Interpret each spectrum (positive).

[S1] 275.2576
107.072 11
137.136 7
173.148 7
175.154 11
179.072 12
232.065 5
257.182 19
257.249 100 C16H33O2+ (loss of H2O)
258.255 13
275.258 11 precursor
Interpretation: Ion formula probably C16H35O3+. A better scan would help confirm this. Retention 458 s.

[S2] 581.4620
89.060 7
117.091 4 C6H13O2+
133.086 52
177.113 41
221.138 16
255.266 5 C17H35O+
265.167 10
283.171 7
283.261 34 C18H35O2+
284.265 6
299.295 23 C19H39O2+
300.297 7
301.204 5
327.202 6 C14H31O8+
343.319 14 C21H43O3+
371.224 28
372.229 5
387.347 4 C23H47O4+
537.432 4 C29H61O8+ (loss of C2H4O)
565.425 7
579.407 5
581.461 100 precursor
Interpretation: Likely formula C31H64O9 ([M+H]+, ion C31H65O9+). Retention 460 s.
Candidates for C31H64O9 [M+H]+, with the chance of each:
  CCCCCCCCCCCCCCCOCCOCCOCCOCCOCCOCCOCCOCCO, p=0.31
  something else, p=0.69

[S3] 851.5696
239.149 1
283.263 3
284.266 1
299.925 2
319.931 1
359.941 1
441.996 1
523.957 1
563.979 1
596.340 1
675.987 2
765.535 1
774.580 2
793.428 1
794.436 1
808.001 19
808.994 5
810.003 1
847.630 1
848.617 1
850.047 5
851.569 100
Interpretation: Ion formula probably C42H84NaO15+. This ion alone may not settle the call. Retention 451 s.

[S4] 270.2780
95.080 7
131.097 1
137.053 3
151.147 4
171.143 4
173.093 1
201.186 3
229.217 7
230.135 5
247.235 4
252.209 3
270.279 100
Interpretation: Ion formula probably C17H36NO+. A better scan would help confirm this. Retention 462 s.

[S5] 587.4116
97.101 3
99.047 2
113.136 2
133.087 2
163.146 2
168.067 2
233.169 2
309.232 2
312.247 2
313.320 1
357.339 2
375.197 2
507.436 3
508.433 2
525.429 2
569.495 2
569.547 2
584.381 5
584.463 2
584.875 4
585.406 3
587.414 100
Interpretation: Ion formula probably C30H60NaO9+. A better scan would help confirm this. Retention 460 s.

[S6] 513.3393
95.085 25 C7H11+
103.077 7
123.042 5
201.160 5
221.224 14
239.235 100 C16H31O+
240.242 23
257.247 79 C16H33O2+
258.253 18
260.251 6
275.102 6
275.258 23 C16H35O3+
278.151 5
325.277 6
354.260 5
383.291 6 C26H39O2+
397.310 6 C27H41O2+
456.328 6
481.211 5
495.396 6
511.358 13
513.341 100 precursor
Interpretation: Ion formula probably C28H49O8+. A better scan would help confirm this. Retention 457 s.
Candidates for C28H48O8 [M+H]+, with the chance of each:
  CCCCCCCCCCCCCCCC(=O)OCC(O)C1OC(=O)C2(CCC(OC(C)C)O2)C1=O, p=0.27
  something else, p=0.73

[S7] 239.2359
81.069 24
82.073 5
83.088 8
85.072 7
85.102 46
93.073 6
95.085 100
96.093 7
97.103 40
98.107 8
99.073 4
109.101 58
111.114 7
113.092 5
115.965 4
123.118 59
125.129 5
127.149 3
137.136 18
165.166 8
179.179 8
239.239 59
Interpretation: By mass alone: 109.101 C8H13+, 95.085 C7H11+, 85.102 C6H13+. No formula scored well. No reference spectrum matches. Retention 458 s.

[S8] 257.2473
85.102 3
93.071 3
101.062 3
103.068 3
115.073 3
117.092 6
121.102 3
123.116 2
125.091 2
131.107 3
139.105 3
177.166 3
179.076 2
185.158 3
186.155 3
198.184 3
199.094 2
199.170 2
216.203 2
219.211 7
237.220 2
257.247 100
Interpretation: Likely formula C16H32O2 ([M+H]+, ion C16H33O2+). Retention 453 s.

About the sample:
Sample origin: Homo sapiens
MS platform: maXis
Preparation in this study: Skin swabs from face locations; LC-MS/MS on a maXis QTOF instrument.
Run details: treatment: Colgate facial cleanser; material: facial skin swab; time: day 14, 4 hours after use
Project: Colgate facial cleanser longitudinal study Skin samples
